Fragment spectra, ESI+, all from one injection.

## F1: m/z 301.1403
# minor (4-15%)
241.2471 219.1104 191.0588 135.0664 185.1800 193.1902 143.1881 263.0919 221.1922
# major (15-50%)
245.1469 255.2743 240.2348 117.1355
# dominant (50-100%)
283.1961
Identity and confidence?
Ion formula probably C16H22NaO4+. A better scan would help confirm this. Some main peaks are unassigned, so the spectrum may be mixed. RT = 25.2 min

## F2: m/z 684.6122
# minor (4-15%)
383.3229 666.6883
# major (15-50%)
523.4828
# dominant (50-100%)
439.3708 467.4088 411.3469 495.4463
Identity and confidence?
The ion is C41H82NO6+. A better scan would help confirm this. RT = 25.2 min

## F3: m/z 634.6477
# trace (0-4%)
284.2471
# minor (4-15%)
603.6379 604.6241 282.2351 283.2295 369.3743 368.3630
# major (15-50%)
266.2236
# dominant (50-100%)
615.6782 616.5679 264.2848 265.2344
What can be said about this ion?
The ion is C42H84NO2+. A better scan would help confirm this. Some main peaks are unassigned, so the spectrum may be mixed. RT = 25.3 min

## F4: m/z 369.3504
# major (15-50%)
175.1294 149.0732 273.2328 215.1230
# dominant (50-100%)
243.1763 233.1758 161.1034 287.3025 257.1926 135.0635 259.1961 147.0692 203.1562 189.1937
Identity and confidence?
Ion formula probably C27H45+. A better scan would help confirm this. Some main peaks are unassigned, so the spectrum may be mixed. RT = 25.4 min

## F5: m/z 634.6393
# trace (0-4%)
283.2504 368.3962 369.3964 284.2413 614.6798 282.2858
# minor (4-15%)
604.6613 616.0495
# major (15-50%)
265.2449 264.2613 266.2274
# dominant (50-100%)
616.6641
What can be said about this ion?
Ion formula probably C42H82NO2+. What was isolated is the M+2 isotope of that ion. RT = 25.4 min

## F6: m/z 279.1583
# trace (0-4%)
137.1327 123.1172 261.2212
# minor (4-15%)
95.0852 [C7H11+ (loss of C9H12O4)] 109.1013 [C8H13+ (loss of C8H10O4)]
# dominant (50-100%)
149.0232 [C8H5O3+ (loss of C8H18O)]
Identity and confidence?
[M+H]+ of C16H22O4; a weak lead is Dibutyl phthalate, CCCCOC(=O)c1ccccc1C(=O)OCCCC or something close to it. Likely class: Benzene and substituted derivatives. Estimated probability 0.52. RT = 25.4 min.
Candidates for C16H22O4 [M+H]+, with the chance of each: 0.52 Dibutyl phthalate, CCCCOC(=O)c1ccccc1C(=O)OCCCC | 0.07 Diisobutyl phthalate, CC(C)COC(=O)c1ccccc1C(=O)OCC(C)C | 0.05 MEHP, CCCCC(CC)COC(=O)c1ccccc1C(=O)O | 0.36 other

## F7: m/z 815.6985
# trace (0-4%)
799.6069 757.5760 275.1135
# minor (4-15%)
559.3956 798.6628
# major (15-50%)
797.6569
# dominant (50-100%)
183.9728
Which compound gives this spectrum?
Ion formula probably C47H96N2O6P+. A better scan would help confirm this. Some main peaks are unassigned, so the spectrum may be mixed. RT = 25.4 min

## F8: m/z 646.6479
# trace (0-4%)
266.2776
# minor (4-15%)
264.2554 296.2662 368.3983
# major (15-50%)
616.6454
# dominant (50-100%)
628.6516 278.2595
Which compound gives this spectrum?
The ion is C43H84NO2+. A better scan would help confirm this. Some main peaks are unassigned, so the spectrum may be mixed. RT = 25.5 min

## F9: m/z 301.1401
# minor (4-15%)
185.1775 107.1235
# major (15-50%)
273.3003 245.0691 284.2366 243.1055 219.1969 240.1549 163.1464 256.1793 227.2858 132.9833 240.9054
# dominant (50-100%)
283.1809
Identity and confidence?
Ion formula probably C16H22NaO4+. Some main peaks are unassigned, so the spectrum may be mixed. RT = 25.6 min

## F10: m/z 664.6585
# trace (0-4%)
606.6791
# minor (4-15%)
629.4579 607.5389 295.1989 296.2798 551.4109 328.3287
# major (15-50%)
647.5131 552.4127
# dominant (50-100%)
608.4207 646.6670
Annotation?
The ion is C43H86NO3+. A better scan would help confirm this. Some main peaks are unassigned, so the spectrum may be mixed. RT = 25.7 min

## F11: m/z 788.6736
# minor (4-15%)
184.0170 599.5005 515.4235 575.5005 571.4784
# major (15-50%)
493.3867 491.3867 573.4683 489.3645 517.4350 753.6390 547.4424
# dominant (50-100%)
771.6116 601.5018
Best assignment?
Ion formula probably C49H90NO6+. Some main peaks are unassigned, so the spectrum may be mixed. RT = 25.7 min

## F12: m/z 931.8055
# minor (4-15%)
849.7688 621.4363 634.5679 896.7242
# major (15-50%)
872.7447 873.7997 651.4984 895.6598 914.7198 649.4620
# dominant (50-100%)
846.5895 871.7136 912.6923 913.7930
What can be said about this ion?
Ion formula probably C57H107N2O7+. This ion alone may not settle the call. RT = 25.8 min

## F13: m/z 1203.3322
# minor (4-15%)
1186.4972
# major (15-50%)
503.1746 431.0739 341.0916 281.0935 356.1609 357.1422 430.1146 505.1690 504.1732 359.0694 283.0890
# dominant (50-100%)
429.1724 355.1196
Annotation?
Reads as siloxane background ion. A better scan would help confirm this. Estimated probability 0.93. RT = 25.8 min

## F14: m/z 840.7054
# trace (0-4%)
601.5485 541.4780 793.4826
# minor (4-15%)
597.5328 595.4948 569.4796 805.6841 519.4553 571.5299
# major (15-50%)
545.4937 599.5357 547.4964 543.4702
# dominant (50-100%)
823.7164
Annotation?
The ion is C53H94NO6+. A better scan would help confirm this. Some main peaks are unassigned, so the spectrum may be mixed. RT = 25.9 min

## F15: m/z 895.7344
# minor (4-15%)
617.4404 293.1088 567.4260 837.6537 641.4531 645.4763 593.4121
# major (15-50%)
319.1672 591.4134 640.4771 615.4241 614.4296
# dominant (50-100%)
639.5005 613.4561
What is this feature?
The ion is C55H100NaO7+. A better scan would help confirm this. RT = 25.9 min

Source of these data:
MS platform: LTQ Velos ETD
Run type: pooled QC
Method: LC-MS/MS lipidomics positive mode
Dataset: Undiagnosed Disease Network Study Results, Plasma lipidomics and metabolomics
